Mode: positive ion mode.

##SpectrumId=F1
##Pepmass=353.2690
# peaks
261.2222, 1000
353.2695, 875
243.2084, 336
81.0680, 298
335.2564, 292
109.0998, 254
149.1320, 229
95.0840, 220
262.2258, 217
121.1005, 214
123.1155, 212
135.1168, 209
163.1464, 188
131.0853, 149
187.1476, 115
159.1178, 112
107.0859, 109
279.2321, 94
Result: A weak lead: MG 18:3, C21H36O4, [M+H]+. A better scan would help confirm this. (p = 0.54). RT = 8.5 min.
Peak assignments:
  107.0859 C8H11+
  121.1005 C9H13+
  131.0853 C10H11+
  135.1168 C10H15+
  149.1320 C11H17+
  187.1476 C14H19+ (loss of C7H18O4)
  261.2222 C18H29O+ (loss of C3H8O3)
  279.2321 C18H31O2+ (loss of C3H6O2)
  335.2564 C21H35O3+ (loss of H2O)
  353.2695 precursor

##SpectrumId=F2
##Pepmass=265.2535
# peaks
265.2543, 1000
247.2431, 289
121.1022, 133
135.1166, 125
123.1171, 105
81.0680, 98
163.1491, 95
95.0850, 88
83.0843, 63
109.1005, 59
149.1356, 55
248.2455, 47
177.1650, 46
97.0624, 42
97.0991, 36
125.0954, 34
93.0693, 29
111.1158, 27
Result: Precursor loses H2O to 247.2431. Small ions: 135.1166 C10H15+, 123.1171 C9H15+, 111.1158 C8H15+, 109.1005 C8H13+, 95.0850 C7H11+, 93.0693 C7H9+. No formula scored well. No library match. RT = 8.6 min

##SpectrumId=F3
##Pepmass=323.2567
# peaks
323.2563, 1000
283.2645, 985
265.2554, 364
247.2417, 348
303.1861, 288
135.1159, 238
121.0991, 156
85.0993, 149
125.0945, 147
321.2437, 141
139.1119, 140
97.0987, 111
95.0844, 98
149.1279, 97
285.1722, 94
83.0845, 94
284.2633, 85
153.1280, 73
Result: Best ion formula, uncertain: C18H36NaO3+. (p = 0.85). RT = 8.6 min.
Peak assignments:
  83.0845 C6H11+
  95.0844 C7H11+
  125.0945 C6H14NaO+ (loss of C12H22O2)
  135.1159 C10H15+ (loss of C8H21NaO3)
  139.1119 C9H15O+ (loss of C9H21NaO2)
  153.1280 C10H17O+ (loss of C8H19NaO2)
  247.2417 C18H31+ (loss of H5NaO3)
  283.2645 C18H35O2+ (loss of HNaO)
  323.2563 precursor

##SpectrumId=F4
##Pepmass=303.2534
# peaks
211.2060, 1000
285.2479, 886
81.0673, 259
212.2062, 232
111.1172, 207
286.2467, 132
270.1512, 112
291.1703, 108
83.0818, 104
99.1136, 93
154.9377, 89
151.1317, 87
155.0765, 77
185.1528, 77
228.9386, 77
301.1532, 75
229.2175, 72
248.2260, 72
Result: A weak lead: MG 14:0, C17H34O4, [M+H]+. Some main peaks are unassigned, so the spectrum may be mixed. RT = 8.6 min

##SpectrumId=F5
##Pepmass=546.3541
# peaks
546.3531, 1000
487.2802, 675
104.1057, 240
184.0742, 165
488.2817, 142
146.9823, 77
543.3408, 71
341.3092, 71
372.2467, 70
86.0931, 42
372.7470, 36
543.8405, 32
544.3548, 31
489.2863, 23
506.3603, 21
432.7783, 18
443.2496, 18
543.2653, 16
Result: Likely the lipid LPC 18:0 (C26H54NO7P, [M+Na]+). A better scan would help confirm this. (p = 0.79). RT = 8.6 min.
Peak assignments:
  146.9823 C2H5NaO4P+
  341.3092 C24H39N+•
  487.2802 C23H45NaO7P+ (loss of C3H9N)
  546.3531 precursor

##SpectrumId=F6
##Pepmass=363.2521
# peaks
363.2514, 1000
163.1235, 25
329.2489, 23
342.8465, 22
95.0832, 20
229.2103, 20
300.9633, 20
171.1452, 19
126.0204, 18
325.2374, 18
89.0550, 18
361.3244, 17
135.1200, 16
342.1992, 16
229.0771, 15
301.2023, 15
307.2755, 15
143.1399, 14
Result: Best ion formula, uncertain: C20H36NaO4+. A better scan would help confirm this. RT = 8.6 min

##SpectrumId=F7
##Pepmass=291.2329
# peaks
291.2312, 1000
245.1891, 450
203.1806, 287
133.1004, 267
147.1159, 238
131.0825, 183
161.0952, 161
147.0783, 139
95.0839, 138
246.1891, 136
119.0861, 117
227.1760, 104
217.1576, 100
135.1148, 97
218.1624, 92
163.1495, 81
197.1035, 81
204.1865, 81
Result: Ion formula C19H31O2+; adduct and structure open. RT = 8.6 min

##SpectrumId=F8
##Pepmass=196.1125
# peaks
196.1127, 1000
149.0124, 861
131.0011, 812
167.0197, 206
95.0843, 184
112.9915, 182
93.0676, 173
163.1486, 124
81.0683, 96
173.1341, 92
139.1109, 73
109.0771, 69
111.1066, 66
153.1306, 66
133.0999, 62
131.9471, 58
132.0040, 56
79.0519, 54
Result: Best ion formula, uncertain: C14H14N+. May be an in-source fragment. Some main peaks are unassigned, so the spectrum may be mixed. RT = 8.7 min

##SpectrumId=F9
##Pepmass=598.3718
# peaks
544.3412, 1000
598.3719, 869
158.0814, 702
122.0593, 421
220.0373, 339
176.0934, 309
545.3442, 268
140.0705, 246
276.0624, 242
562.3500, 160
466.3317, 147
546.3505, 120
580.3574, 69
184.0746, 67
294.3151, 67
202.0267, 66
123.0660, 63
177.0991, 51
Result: Precursor loses 2 H2O to 562.3500. Small ions: 158.0814 C7H12NO3+. Ranked ion formulas (unconfirmed): C33H53NNaO7+ 0.24. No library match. RT = 8.7 min

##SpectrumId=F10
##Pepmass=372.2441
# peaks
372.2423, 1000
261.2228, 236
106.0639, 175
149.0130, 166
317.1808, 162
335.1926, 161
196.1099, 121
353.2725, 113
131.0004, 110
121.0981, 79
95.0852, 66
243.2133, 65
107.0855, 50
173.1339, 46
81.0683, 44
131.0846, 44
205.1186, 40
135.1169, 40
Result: Best ion formula, uncertain: C23H35NOP+. May be an in-source fragment. RT = 8.7 min

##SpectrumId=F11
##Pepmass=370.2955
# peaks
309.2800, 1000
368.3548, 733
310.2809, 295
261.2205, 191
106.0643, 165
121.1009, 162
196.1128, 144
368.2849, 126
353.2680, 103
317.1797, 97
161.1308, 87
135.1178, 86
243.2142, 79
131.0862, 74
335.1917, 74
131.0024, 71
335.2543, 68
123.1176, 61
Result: Likely the lipid MG 18:3 (C21H36O4, [M+NH4]+). (p = 0.75). RT = 8.7 min.
Peak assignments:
  121.1009 C9H13+
  123.1176 C9H15+
  131.0862 C10H11+
  261.2205 C18H29O+ (loss of C3H11NO3)
  309.2800 C20H37O2+ (loss of CH3NO2)
  353.2680 C21H37O4+ (loss of NH3)

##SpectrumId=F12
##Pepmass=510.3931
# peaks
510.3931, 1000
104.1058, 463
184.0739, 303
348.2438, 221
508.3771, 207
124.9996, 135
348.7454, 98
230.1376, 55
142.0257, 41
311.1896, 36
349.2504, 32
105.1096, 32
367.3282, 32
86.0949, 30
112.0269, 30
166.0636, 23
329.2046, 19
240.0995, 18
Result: Ion formula C26H57NO6P+; adduct and structure open. RT = 8.8 min

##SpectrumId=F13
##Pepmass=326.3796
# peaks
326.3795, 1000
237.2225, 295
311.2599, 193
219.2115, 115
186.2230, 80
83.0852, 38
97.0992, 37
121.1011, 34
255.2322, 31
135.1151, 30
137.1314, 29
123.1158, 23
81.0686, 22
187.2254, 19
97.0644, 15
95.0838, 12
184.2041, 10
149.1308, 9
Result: Ion formula C22H48N+; adduct and structure open. A better scan would help confirm this. RT = 8.8 min

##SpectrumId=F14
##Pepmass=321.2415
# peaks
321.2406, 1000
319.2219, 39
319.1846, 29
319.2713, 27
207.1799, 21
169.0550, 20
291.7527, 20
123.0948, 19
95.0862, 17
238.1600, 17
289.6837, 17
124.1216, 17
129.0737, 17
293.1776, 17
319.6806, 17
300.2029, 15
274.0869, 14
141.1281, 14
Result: Best ion formula, uncertain: C20H33O3+. A better scan would help confirm this. RT = 8.8 min

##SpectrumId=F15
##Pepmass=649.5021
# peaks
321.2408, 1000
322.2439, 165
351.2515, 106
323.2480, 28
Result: Ranked ion formulas (unconfirmed): C34H69N2O9+ 0.14. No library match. RT = 8.9 min

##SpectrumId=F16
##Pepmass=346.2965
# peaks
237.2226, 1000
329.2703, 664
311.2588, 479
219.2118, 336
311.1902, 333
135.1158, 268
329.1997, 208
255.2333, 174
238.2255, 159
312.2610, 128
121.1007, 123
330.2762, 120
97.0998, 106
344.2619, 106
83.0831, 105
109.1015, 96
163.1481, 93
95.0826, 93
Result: Ion formula C19H40NO4+; adduct and structure open. Another ion of the same compound would help confirm this. RT = 8.9 min

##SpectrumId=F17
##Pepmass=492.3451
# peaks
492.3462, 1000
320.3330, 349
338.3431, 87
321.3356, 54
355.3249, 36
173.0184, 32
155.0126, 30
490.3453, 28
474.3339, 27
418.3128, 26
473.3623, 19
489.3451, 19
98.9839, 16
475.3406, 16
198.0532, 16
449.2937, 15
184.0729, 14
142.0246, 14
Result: Ion formula C25H51NO6P+; adduct and structure open. A better scan would help confirm this. RT = 8.9 min

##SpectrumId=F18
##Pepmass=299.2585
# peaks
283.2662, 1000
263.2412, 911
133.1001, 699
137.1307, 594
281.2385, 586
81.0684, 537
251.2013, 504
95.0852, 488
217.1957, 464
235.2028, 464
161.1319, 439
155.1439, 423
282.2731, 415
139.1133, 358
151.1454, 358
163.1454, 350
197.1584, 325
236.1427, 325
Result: Small ions: 155.1439 C10H19O+, 95.0852 C7H11+. No formula scored well. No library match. RT = 9.0 min

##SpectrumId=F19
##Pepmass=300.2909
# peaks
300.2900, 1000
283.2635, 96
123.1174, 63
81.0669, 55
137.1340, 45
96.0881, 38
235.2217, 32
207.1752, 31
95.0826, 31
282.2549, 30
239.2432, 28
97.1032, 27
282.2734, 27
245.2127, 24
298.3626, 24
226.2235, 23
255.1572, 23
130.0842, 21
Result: Ion formula C18H38NO2+; adduct and structure open. RT = 9.0 min

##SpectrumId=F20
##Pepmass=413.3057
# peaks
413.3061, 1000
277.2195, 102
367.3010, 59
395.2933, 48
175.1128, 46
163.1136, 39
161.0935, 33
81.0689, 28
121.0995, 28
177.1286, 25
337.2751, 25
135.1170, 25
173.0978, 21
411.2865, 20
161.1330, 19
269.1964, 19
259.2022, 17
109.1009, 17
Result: Ion formula C27H41O3+; adduct and structure open. RT = 9.1 min

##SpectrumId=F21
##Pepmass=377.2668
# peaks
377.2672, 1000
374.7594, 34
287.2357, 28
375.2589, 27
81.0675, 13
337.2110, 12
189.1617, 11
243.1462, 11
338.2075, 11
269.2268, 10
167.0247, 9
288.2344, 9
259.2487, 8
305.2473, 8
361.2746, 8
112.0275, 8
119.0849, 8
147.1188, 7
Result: Best ion formula, uncertain: C21H38NaO4+. RT = 9.1 min

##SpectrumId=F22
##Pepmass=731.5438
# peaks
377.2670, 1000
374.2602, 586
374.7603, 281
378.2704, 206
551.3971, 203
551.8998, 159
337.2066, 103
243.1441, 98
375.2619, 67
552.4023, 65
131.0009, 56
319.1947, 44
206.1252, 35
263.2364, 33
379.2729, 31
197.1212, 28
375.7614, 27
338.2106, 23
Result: Ion formula C42H76NaO8+; adduct and structure open. A better scan would help confirm this. (p = 0.92). RT = 9.1 min.
Peak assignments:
  374.2602 C27H34O+•

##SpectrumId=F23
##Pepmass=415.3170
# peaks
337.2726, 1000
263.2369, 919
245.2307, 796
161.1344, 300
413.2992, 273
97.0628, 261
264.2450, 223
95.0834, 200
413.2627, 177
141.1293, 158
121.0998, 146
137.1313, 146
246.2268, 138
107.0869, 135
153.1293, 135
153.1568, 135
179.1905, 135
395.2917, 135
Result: No formula scored well. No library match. RT = 9.2 min

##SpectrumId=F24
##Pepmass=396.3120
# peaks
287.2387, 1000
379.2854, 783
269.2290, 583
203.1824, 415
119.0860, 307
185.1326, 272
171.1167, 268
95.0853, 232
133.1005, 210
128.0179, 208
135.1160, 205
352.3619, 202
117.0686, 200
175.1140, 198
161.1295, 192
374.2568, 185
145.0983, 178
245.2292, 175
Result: Best ion formula, uncertain: C23H42NO4+. A better scan would help confirm this. RT = 9.2 min

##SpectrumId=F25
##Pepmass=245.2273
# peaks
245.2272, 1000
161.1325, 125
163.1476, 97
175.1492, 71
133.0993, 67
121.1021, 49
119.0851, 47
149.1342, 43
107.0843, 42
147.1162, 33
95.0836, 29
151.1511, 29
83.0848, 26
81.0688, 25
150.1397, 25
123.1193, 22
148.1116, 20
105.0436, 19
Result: Best ion formula, uncertain: C18H29+. A better scan would help confirm this. RT = 9.2 min

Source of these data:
Species: Mus musculus
Mass spectrometer: maXis
Material: feces
Strain: C57Bl/6
Method: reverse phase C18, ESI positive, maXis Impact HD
Extract: ethanol-water (9:1)
Antibiotics: none
Health: obese no IgA
Genotype: Iga knockout
Time: 6 months
Treatment: high-fat diet
Data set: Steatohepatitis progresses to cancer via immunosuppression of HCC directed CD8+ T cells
